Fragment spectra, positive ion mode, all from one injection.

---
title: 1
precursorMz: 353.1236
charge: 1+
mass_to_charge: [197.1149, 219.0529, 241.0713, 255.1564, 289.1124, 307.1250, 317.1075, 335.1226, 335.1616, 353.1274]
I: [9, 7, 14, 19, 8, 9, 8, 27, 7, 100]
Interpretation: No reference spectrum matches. No formula scored well. tR 159 s.

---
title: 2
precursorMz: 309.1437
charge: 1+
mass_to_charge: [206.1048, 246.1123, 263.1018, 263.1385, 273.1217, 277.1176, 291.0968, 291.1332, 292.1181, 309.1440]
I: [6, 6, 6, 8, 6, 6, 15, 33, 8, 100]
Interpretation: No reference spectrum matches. No formula scored well. tR 159 s.

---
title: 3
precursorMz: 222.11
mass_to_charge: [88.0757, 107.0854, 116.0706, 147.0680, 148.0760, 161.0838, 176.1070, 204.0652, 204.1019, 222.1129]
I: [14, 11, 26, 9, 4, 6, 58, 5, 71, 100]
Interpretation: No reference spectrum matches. No formula scored well. Small ions: 116.0706 C5H10NO2+, 107.0854 C8H11+, 88.0757 C4H10NO+. tR 158 s.

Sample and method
Source given for the study: environmental samples
Instrument: Q Exactive
Study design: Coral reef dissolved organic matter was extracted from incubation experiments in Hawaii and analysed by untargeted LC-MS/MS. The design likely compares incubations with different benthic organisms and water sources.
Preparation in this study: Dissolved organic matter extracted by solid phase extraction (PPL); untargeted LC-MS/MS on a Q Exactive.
Sample metadata: material: coral reef dissolved organic matter (PPL extract); setting: coral reef incubation experiment; extract: solid phase extraction PPL
Data set: Coral reef DOM - REACTOME Hawaii 2017
